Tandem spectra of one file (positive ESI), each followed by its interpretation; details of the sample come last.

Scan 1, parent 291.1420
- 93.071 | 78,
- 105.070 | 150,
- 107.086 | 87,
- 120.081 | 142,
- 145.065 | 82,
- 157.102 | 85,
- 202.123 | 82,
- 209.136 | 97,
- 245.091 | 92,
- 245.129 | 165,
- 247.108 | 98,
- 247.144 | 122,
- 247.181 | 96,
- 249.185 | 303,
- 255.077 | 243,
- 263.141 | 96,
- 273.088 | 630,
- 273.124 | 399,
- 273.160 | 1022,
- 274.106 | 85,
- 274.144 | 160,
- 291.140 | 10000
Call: By mass alone: 157.102 C12H13+, 120.081 C8H10N+, 107.086 C8H11+, 105.070 C8H9+. No formula scored well. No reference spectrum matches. Retention 2.4 min.

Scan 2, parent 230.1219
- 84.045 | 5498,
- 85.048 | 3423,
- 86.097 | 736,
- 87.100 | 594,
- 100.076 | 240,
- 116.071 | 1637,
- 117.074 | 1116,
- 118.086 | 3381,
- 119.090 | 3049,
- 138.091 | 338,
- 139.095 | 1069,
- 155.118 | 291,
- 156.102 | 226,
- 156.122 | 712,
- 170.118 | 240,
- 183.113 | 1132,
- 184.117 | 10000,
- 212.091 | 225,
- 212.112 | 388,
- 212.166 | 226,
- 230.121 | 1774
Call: Composition C10H17N2O4+; not identified further. The selected precursor is its M+1 isotope peak. Retention 3.0 min.

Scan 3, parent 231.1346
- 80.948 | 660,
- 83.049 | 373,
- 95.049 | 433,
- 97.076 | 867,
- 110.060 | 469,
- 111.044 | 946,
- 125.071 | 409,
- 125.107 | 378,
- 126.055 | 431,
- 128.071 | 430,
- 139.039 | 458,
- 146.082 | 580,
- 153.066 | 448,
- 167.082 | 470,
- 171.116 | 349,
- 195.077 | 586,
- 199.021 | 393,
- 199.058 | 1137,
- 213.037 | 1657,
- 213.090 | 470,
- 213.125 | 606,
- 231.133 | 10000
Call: Neutral losses: H2O to 213.125. By mass alone: 128.071 C6H10NO2+, 126.055 C6H8NO2+, 125.107 C7H13N2+, 125.071 C6H9N2O+, 111.044 C6H7O2+, 110.060 C6H8NO+, 97.076 C5H9N2+, 95.049 C6H7O+, 83.049 C5H7O+. No formula scored well. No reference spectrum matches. Retention 0.9 min.

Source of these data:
Source given for the study: environmental samples
Acquired on: Q Exactive
Study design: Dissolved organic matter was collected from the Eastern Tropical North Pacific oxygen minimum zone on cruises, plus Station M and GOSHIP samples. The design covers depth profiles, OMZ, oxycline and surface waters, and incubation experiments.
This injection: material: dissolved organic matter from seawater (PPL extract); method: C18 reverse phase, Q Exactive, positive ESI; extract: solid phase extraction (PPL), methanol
Dataset: Lab ETNP 2017 and 2018
MassIVE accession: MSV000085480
